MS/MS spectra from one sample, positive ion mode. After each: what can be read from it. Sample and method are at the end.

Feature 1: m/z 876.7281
293.2110 87 C18H29O3+
547.4733 84 C35H63O4+
549.4888 253 C35H65O4+
551.5046 46 C35H67O4+
559.4335 24 C35H59O5+
561.4453 36
575.5048 18
577.4493 102 C35H61O6+
577.5222 51 C37H69O4+
585.4545 19
587.4692 35 C37H63O5+
603.4622 447 C37H63O6+
603.5317 32
605.4785 165 C37H65O6+
613.4846 59
631.4941 107 C39H67O6+
823.6757 40
825.6968 119
841.6926 112 C53H93O7+ (H2O + NH3 lost)
858.7180 22 C53H96NO7+ (H2O lost)
859.7051 102 C53H95O8+ (NH3 lost)
876.7303 999 C53H98NO8+ (precursor)
Best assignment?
Best ion formula, uncertain: C53H98NO8+. It comes off at 515 s.

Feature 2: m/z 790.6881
102.1287 104
491.3728 37
493.3931 37
495.4496 50
496.4410 100
533.4101 32
536.4504 49
549.5018 52
562.4521 73
589.4827 31
601.5173 109 C39H69O4+
603.5359 41 C39H71O4+
605.5541 999 C39H73O4+
773.6276 62
773.6608 47
Identity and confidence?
Best ion formula, uncertain: C49H92NO6+. It comes off at 514 s.

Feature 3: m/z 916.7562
289.2186 72 C19H29O2+
307.2312 31
549.4949 37
575.5085 201 C37H67O4+
577.5141 54
601.4847 73 C36H66NaO5+
603.5381 77 C39H71O4+
617.4824 36
617.5135 50
619.4951 71
625.4841 167
643.4806 205
645.4697 32
863.7313 32
881.7245 999
898.7618 123
899.7303 789 C54H100NaO8+ (NH3 lost)
Which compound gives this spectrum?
Best ion formula, uncertain: C54H103NNaO8+. Another ion of the same compound would help confirm this. It comes off at 517 s.

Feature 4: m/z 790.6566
491.3737 399 C30H51O5+
493.3890 358 C30H53O5+
517.3887 66 C32H53O5+
519.4028 23 C32H55O5+
575.4979 28
599.4953 17
601.5191 298 C39H69O4+
605.5518 101 C39H73O4+
773.6271 63 C48H85O7+ (NH3 lost)
790.6545 999 C48H88NO7+ (precursor)
What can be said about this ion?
Best ion formula, uncertain: C48H88NO7+. It comes off at 486 s.

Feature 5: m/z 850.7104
277.2177 27 C18H29O2+
293.2103 87 C18H29O3+
521.4575 233 C33H61O4+
523.4708 210 C33H63O4+
533.4274 26
543.4448 23
549.4254 26
559.4380 98
575.4990 41
577.4449 362 C35H61O6+
577.5175 86 C37H69O4+
587.4758 23
589.4835 53 C37H65O5+
603.5300 29
605.4764 263 C37H65O6+
615.5020 34
797.6522 32
799.6799 111
815.6794 172 C51H91O7+ (H2O + NH3 lost)
832.7099 30 C51H94NO7+ (H2O lost)
833.6846 74 C51H93O8+ (NH3 lost)
850.7104 999 C51H96NO8+ (precursor)
What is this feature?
Best ion formula, uncertain: C51H96NO8+. It comes off at 509 s.

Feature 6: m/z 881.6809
549.4833 16 C33H66NaO4+
550.4935 27
551.5155 8 C37H68NaO+
552.4997 10
576.5052 16
589.4740 25
590.4880 56
592.4961 14
599.4329 9
607.4879 17
617.5153 9
628.4674 17
641.4648 12
711.5588 14
712.5579 16
741.5544 18
793.5949 117 C48H82NaO7+ (C5H12O lost)
846.7285 59
863.6743 102 C53H92NaO7+ (H2O lost)
864.6505 10
864.7249 23
881.6831 999 C53H94NaO8+ (precursor)
Annotation?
Best ion formula, uncertain: C53H94NaO8+. It comes off at 512 s.

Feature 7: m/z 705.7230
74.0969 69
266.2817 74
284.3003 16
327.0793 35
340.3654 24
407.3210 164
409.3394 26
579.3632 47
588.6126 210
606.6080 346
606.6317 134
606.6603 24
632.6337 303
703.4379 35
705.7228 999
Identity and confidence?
Fragments with one fitting formula: 74.0969 C4H12N+. Formula candidates: C46H93N2O2+, score 0.37. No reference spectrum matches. It comes off at 513 s.

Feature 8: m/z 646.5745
203.1807 58 C15H23+
268.3014 68 C18H38N+
269.2270 112 C20H29+
280.2660 35
287.2414 39
341.3112 33
361.2739 999 C23H37O3+
628.6122 31
629.5506 458 C41H73O4+ (NH3 lost)
What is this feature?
Best ion formula, uncertain: C41H76NO4+. It comes off at 508 s.

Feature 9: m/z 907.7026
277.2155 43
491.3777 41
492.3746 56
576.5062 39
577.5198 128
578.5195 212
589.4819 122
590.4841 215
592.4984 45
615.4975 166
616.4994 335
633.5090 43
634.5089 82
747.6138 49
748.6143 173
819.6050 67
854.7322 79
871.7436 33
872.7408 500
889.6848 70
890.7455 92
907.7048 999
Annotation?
Best ion formula, uncertain: C55H96NaO8+. Another ion of the same compound would help confirm this. It comes off at 519 s.

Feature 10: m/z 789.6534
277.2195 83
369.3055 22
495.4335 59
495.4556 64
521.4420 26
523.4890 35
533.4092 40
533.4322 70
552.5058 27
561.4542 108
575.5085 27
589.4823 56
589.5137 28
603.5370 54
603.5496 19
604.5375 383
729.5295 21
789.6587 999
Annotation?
Best ion formula, uncertain: C47H90NaO7+. Another ion of the same compound would help confirm this. It comes off at 518 s.

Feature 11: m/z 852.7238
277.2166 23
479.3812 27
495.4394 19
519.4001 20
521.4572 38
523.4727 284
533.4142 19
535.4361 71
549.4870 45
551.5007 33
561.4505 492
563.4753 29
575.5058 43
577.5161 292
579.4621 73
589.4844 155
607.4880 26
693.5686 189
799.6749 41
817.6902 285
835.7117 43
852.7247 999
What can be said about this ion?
Best ion formula, uncertain: C51H98NO8+. It comes off at 499 s.

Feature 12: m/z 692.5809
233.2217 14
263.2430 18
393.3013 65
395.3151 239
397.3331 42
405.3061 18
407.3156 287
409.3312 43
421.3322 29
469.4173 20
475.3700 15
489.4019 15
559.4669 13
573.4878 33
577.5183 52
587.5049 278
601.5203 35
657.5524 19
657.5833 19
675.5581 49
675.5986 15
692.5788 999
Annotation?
Precursor loses NH3 to 675.5581, C3H9NO2 to 601.5203. No confident formula. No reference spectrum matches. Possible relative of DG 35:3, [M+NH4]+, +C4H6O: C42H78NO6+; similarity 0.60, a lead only. It comes off at 498 s.

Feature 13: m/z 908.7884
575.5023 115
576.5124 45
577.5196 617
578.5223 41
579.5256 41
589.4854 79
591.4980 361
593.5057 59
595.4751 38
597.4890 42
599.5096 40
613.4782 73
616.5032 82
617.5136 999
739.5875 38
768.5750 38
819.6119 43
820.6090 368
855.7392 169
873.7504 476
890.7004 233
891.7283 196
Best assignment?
Composition C55H106NO8+; not identified further. It comes off at 515 s.

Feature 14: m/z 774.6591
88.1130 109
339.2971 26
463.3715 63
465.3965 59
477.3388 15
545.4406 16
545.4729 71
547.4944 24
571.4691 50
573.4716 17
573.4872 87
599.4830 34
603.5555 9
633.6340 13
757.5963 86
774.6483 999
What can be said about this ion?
Best ion formula, uncertain: C48H88NO6+. It comes off at 496 s.

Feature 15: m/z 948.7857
277.2169 18 C18H29O2+
493.3871 33
577.5159 24
601.5139 51
603.5394 81 C39H71O4+
613.4888 46
617.5150 86 C39H69O5+
619.5287 50 C39H71O5+
629.4827 72
631.4955 103 C39H67O6+
633.5192 29
649.4922 15 C38H67NO7+•
657.5069 32
785.6318 22
879.7320 25 C53H99O9+ (C4H7N lost)
895.7299 40
895.7538 19 C53H101NO9+•
897.7353 23
897.7630 39
913.7502 140 C57H101O8+ (H2O + NH3 lost)
931.7496 16
948.7861 999 C57H106NO9+ (precursor)
Identity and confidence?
Best ion formula, uncertain: C57H106NO9+. It comes off at 499 s.

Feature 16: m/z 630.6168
264.2681 22 C18H34N+
266.2840 184 C18H36N+
284.2950 39 C18H38NO+
355.2834 51
356.2867 87
357.2910 85
383.3142 20
384.3169 34
385.3234 34
413.3542 15
441.3834 11
496.4444 16
497.4465 27
524.4763 15
525.4790 57
553.5110 44
612.6067 286 C42H78NO+ (H2O lost)
630.6161 999 C42H80NO2+ (precursor)
Which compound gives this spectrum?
Likely N-(3-hydroxyoctadec-4-en-2-yl)tetracosa-2,4-dienamide, CCCCCCCCCCCCCC=CC(O)C(C)NC(=O)C=CC=CCCCCCCCCCCCCCCCCCCC or a close isomer (C42H79NO2, [M+H]+). It comes off at 493 s.
Chance of each structure for C42H79NO2 [M+H]+: 71% N-(3-hydroxyoctadec-4-en-2-yl)tetracosa-2,4-dienamide, CCCCCCCCCCCCCC=CC(O)C(C)NC(=O)C=CC=CCCCCCCCCCCCCCCCCCCC | 29% something else

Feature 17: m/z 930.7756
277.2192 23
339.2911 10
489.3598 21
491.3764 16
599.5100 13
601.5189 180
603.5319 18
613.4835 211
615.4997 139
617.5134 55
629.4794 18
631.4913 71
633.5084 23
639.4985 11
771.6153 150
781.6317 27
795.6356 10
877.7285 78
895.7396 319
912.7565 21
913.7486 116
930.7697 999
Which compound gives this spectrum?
Precursor loses NH3 to 913.7486, H2O + NH3 to 895.7396. No confident formula. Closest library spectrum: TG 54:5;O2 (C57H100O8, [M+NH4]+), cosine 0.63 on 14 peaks; too weak to name it. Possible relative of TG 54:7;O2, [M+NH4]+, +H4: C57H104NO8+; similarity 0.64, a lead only. It comes off at 510 s.

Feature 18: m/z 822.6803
293.2109 49 C18H29O3+
313.2725 24 C19H37O3+
493.4210 86
495.4407 103 C31H59O4+
505.3778 34
523.3822 26
523.4047 37
523.4740 33 C33H63O4+
531.4066 75
547.4781 28
549.4116 168
549.4875 75 C35H65O4+
575.5020 112 C37H67O4+
577.4438 72
577.5111 22 C36H67NO4+•
589.4783 34
605.4788 112 C37H65O6+
763.6241 31
771.6528 34
787.6439 147 C49H87O7+ (H2O + NH3 lost)
805.6601 46 C49H89O8+ (NH3 lost)
822.6811 999 C49H92NO8+ (precursor)
What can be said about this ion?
Composition C49H92NO8+; not identified further. Class: Glycerolipids. It comes off at 486 s.

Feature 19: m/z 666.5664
184.0728 19
263.2332 21
319.2696 23
337.2727 32 C21H37O3+
365.2898 32 C19H41O6+
367.2865 56 C22H39O4+
369.2987 240 C22H41O4+
379.2797 54
381.3011 40 C23H41O4+
383.3176 38 C23H43O4+
393.2997 127 C24H41O4+
395.3128 48
407.3155 259 C25H43O4+
421.3313 23 C26H45O4+
449.3792 27
521.4661 29
561.4905 305 C36H65O4+
575.5054 61 C37H67O4+ (C3H9NO2 lost)
631.5563 84 C40H73NO4+•
648.6158 33
649.5543 33
666.5666 999 C40H76NO6+ (precursor)
What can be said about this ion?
Best ion formula, uncertain: C40H76NO6+. It comes off at 496 s.

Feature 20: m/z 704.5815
261.2214 37 C18H29O+
263.2374 13
405.2995 176 C25H41O4+
407.3145 290 C25H43O4+
409.3316 270 C25H45O4+
433.3291 14
571.4668 12
599.5020 389 C39H67O4+
669.5409 30
687.5533 151 C43H75O6+ (NH3 lost)
704.5821 999 C43H78NO6+ (precursor)
Which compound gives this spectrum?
C43H78NO6+; most likely C43H74O6 as [M+NH4]+. No structure assigned. Class: Glycerolipids. It comes off at 493 s.

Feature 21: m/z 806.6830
493.4264 111 C31H57O4+
495.4383 30
507.4026 91 C31H55O5+
509.4185 89 C31H57O5+
519.4435 71 C33H59O4+
521.4578 63 C33H61O4+
533.4175 201
535.4362 118 C33H59O5+
547.4675 49
549.4870 37 C35H65O4+
561.4517 115 C35H61O5+
563.4635 67
575.5020 158 C37H67O4+
589.4794 171
591.5009 71 C37H67O5+
601.5310 23
603.5323 81 C39H71O4+
617.5103 63
619.5206 28 C38H69NO5+•
771.6455 67
789.6629 181 C49H89O7+ (NH3 lost)
806.6848 999 C49H92NO7+ (precursor)
Identity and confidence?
Best ion formula, uncertain: C49H92NO7+. It comes off at 509 s.

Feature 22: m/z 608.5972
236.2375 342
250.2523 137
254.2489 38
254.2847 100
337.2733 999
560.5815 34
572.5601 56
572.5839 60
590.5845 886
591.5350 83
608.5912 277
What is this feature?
Composition C39H78NO3+; not identified further. A better scan would help confirm this. It comes off at 493 s.

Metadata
Run type: pooled QC
Method: positive ion mode
Study: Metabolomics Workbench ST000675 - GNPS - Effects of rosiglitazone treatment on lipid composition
